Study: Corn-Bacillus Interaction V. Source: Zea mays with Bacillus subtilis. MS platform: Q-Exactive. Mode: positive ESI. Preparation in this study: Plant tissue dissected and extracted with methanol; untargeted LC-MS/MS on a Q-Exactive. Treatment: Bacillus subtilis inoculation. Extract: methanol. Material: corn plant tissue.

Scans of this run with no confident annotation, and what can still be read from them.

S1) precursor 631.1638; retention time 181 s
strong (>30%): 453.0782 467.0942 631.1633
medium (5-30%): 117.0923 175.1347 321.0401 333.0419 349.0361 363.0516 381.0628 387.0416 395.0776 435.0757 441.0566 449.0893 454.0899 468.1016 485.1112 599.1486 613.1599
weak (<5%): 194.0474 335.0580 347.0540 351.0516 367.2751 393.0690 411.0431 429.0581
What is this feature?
C28H32NaO15+; most likely C28H32O15 as [M+Na]+. No structure assigned. (p = 0.89).
Peak assignments: 333.0419: C10H14NaO11+; 335.0580: C10H16NaO11+; 349.0361: C10H14NaO12+; 363.0516: C11H16NaO12+; 381.0628: C11H18NaO13+; 387.0416: C11H15O15+; 395.0776: C21H15O8+; 449.0893: C15H22NaO14+ (C13H10O lost); 453.0782: C21H18NaO10+ (C7H14O5 lost); 467.0942: C22H20NaO10+ (C6H12O5 lost); 468.1016: C22H21NaO10+•; 631.1633: C28H32NaO15+ precursor

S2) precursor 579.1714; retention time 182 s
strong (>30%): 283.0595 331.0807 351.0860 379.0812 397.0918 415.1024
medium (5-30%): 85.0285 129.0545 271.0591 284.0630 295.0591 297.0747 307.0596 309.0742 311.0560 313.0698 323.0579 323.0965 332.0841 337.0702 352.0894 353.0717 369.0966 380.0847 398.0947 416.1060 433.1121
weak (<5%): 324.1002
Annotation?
[M+H]+ of C27H30O14; a weak lead is isovitexin 2''-O-rhamnoside, CC1OC(OC2C(c3c(O)cc4oc(-c5ccc(O)cc5)cc(=O)c4c3O)OC(CO)C(O)C2O)C(O)C(O)C1O or something close to it. (p = 0.69).
Peak assignments: 85.0285: C4H5O2+; 129.0545: C6H9O3+; 271.0591: C15H11O5+; 283.0595: C16H11O5+; 295.0591: C17H11O5+; 297.0747: C17H13O5+; 307.0596: C18H11O5+; 309.0742: C18H13O5+; 311.0560: C17H11O6+; 313.0698: C17H13O6+; 323.0965: C12H19O10+; 331.0807: C17H15O7+; 337.0702: C19H13O6+; 351.0860: C20H15O6+; 353.0717: C12H17O12+; 369.0966: C20H17O7+; 397.0918: C21H17O8+ (C6H14O6 lost); 415.1024: C21H19O9+ (C6H12O5 lost); 433.1121: C21H21O10+ (C6H10O4 lost)

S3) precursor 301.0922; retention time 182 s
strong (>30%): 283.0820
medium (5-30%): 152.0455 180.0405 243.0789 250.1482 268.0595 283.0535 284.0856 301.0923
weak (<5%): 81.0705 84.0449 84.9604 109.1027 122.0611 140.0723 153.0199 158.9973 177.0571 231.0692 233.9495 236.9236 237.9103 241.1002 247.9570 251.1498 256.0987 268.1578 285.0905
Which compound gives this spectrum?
Best ion formula, uncertain: C14H13N4O4+. (p = 0.67).
Peak assignments: 152.0455: C6H6N3O2+ (C8H7NO2 lost); 180.0405: C7H6N3O3+ (C7H7NO lost); 268.0595: C13H8N4O3+•; 283.0820: C14H11N4O3+ (H2O lost); 301.0923: C14H13N4O4+ precursor

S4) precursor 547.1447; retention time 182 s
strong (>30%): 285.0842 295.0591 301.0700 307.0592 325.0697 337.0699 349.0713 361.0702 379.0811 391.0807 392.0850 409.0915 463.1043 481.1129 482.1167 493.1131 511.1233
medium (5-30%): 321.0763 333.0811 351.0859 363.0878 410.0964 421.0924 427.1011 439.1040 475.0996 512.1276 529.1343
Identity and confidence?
Ion formula C26H27O13+; adduct and structure open. Likely class: Flavonoids. (p = 1.00).
Peak assignments: 295.0591: C17H11O5+; 301.0700: C16H13O6+; 307.0592: C18H11O5+; 321.0763: C19H13O5+; 325.0697: C18H13O6+; 333.0811: C13H17O10+; 337.0699: C19H13O6+; 349.0713: C20H13O6+ (C6H14O7 lost); 351.0859: C20H15O6+ (C6H12O7 lost); 363.0878: C21H15O6+ (C5H12O7 lost); 379.0811: C21H15O7+ (C5H12O6 lost); 409.0915: C22H17O8+ (C4H10O5 lost); 421.0924: C23H17O8+ (C3H10O5 lost); 427.1011: C22H19O9+ (C4H8O4 lost); 439.1040: C23H19O9+ (C3H8O4 lost); 463.1043: C25H19O9+ (CH8O4 lost); 481.1129: C25H21O10+ (CH6O3 lost); 493.1131: C26H21O10+ (3 H2O lost); 511.1233: C26H23O11+ (2 H2O lost); 529.1343: C26H25O12+ (H2O lost)

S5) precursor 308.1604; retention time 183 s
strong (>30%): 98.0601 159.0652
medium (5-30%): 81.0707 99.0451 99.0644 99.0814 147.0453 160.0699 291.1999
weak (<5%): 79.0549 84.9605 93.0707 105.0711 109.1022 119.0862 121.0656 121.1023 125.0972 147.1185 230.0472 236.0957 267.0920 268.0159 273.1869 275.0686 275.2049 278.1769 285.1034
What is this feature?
Best ion formula, uncertain: C15H22N3O4+. (p = 0.63).
Peak assignments: 79.0549: C6H7+; 81.0707: C6H9+; 98.0601: C5H8NO+; 99.0814: C6H11O+; 119.0862: C9H11+ (C6H11N3O4 lost); 159.0652: C7H11O4+ (C8H11N3 lost)

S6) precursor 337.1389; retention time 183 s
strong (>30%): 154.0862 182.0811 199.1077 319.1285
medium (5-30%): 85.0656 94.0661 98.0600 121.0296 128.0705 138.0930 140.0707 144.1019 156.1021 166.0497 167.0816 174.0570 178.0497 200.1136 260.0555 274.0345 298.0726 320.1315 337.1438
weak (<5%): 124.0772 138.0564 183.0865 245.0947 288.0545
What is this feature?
Losses from the precursor: H2O to 319.1285. Candidate ion formulas, none certain: C16H21N2O6+ (75% of fragment height). The first would be C16H20N2O6 as [M+H]+. If C16H21N2O6+: fragment formulas: 319.1285 C16H19N2O5+, 260.0555 C13H10NO5+, 199.1077 C9H15N2O3+, 182.0811 C9H12NO3+, 178.0497 C9H8NO3+, 167.0816 C8H11N2O2+, 166.0497 C8H8NO3+, 156.1021 C8H14NO2+, 154.0862 C8H12NO2+, 144.1019 C7H14NO2+, 140.0707 C7H10NO2+, 128.0705 C6H10NO2+, 98.0600 C5H8NO+, 94.0661 C6H8N+, 85.0656 C5H9O+.

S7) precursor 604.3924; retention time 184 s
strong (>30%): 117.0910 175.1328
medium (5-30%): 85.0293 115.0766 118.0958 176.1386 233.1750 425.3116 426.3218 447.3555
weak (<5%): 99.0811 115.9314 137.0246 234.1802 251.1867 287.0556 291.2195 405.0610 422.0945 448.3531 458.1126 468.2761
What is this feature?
C27H58NO13+; most likely C27H54O13 as [M+NH4]+. No structure assigned. (p = 0.81).
Ranked candidates for C27H54O13 [M+NH4]+: CC(O)COC(C)COC(C)COC(C)COC(C)COC(C)COC(C)COC1OC(CO)C(O)C(O)C1O (in silico) (14%); CC(CO)OCC(C)OCC(C)OCC(C)OCC(C)OCC(C)OCC(C)OC1OC(CO)C(O)C(O)C1O (in silico) (4%); other (82%)
Peak assignments: 85.0293: C4H5O2+; 117.0910: C6H13O2+; 175.1328: C9H19O3+; 233.1750: C12H25O4+; 425.3116: C21H45O8+ (C6H13NO5 lost); 426.3218: C24H44NO5+ (C3H14O8 lost)

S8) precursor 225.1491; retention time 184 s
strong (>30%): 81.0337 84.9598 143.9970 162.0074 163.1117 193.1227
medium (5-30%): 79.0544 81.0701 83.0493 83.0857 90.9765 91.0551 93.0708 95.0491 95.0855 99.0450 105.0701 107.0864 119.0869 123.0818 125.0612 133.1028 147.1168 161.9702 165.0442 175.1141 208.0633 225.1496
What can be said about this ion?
C13H21O3+; most likely C13H20O3 as [M+H]+. No structure assigned.

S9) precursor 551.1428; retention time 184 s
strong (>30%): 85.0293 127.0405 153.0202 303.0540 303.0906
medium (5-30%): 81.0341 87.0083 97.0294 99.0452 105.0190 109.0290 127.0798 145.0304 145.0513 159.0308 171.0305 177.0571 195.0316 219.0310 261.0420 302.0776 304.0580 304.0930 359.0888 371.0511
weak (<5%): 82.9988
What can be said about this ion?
Fragments with one fitting formula: 109.0290 C6H5O2+, 105.0190 C3H5O4+, 87.0083 C3H3O3+, 81.0341 C5H5O+.

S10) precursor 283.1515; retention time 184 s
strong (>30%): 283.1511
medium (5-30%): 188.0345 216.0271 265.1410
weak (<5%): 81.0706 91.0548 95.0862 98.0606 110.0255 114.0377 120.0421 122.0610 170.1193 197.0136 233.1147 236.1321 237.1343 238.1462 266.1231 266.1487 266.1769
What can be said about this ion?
Best ion formula, uncertain: C13H24NaO5+. This scan alone may not settle the call.

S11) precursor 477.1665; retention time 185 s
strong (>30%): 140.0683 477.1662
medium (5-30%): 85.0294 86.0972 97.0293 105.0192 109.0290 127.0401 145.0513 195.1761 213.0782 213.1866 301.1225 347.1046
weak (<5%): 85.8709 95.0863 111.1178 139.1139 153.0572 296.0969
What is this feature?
Fragments with one fitting formula: 109.0290 C6H5O2+, 95.0863 C7H11+, 86.0972 C5H12N+.

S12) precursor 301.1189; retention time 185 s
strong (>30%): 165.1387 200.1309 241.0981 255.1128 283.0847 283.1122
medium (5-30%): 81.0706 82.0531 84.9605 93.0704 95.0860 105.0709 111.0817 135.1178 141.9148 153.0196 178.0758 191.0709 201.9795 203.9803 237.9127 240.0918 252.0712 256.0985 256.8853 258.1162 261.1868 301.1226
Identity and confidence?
Best ion formula, uncertain: C16H17N2O4+.

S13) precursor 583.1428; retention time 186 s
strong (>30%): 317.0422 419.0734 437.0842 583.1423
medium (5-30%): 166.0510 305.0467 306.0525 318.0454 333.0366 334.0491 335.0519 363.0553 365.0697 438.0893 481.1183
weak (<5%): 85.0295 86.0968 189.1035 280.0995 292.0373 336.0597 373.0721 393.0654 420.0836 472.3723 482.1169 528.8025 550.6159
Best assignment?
C27H28NaO13+; most likely C27H28O13 as [M+Na]+. No structure assigned. (p = 0.99).
Ranked candidates for C27H28O13 [M+Na]+: Apimaysin, CC1OC(c2c(O)cc3oc(-c4ccc(O)cc4)cc(=O)c3c2O)C(OC2OC(C)C(O)C(O)C2O)C(O)C1=O (28%); CC1OC(c2c(O)cc(O)c3c(=O)cc(-c4ccc(O)cc4)oc23)C(OC2OC(C)C(O)C(O)C2O)C(O)C1=O (in silico) (6%); other (66%)
Peak assignments: 305.0467: C9H14NaO10+; 306.0525: C18H10O5+•; 317.0422: C17H10NaO5+; 333.0366: C17H10NaO6+; 335.0519: C17H12NaO6+; 363.0553: C13H15O12+; 419.0734: C21H16NaO8+ (C6H12O5 lost); 437.0842: C21H18NaO9+ (C6H10O4 lost); 583.1423: C27H28NaO13+ precursor

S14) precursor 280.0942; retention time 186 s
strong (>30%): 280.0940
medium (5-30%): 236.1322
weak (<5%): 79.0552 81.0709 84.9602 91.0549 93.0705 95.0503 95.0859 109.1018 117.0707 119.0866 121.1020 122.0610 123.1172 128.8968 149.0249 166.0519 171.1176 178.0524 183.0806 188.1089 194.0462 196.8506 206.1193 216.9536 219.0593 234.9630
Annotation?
Ion formula C15H15NNaO3+; adduct and structure open. This ion alone may not settle the call.

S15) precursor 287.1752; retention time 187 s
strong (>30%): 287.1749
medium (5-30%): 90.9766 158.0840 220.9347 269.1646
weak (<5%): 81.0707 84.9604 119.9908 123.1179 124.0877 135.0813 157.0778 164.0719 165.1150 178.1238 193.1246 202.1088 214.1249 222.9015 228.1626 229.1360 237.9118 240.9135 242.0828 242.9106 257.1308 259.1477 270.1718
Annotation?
Best ion formula, uncertain: C17H23N2O2+. This scan alone may not settle the call.

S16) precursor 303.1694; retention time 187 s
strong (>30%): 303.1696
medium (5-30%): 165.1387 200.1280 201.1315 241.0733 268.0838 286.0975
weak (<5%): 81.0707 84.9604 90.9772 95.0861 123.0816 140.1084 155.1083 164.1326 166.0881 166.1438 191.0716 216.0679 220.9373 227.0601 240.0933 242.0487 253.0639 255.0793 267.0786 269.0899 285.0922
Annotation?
Best ion formula, uncertain: C17H23N2O3+. This scan alone may not settle the call.

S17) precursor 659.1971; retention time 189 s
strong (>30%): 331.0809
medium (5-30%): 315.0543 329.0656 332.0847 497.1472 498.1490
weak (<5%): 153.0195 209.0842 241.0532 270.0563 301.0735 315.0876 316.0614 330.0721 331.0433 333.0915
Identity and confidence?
Best ion formula, uncertain: C32H35O15+. This ion alone may not settle the call. (p = 0.54).
Peak assignments: 315.0543: C9H15O12+; 329.0656: C17H13O7+; 331.0433: C16H11O8+; 331.0809: C17H15O7+

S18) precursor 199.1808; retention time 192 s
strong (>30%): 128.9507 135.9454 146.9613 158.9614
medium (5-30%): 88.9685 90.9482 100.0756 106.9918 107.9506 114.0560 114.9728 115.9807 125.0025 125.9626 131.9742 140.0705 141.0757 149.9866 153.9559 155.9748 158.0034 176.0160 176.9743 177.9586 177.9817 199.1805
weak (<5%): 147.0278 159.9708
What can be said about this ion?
Best ion formula, uncertain: C11H23N2O+. This spectrum alone may not be enough to confirm it. Much of the strong signal is not assigned to this ion.

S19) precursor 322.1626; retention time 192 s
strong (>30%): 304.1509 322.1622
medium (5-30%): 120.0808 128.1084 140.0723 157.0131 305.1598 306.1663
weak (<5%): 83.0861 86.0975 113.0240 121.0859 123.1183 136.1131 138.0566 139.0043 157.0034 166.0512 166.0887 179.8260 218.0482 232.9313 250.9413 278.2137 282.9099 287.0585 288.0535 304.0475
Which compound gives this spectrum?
Best ion formula, uncertain: C15H25NNaO5+. (p = 0.58).
Peak assignments: 120.0808: C8H10N+; 136.1131: C9H14N+ (C6H11NaO5 lost); 157.0131: C6H5O5+ (C9H20NNa lost); 304.1509: C15H23NNaO4+ (H2O lost); 305.1598: C15H24NNaO4+•; 322.1622: C15H25NNaO5+ precursor
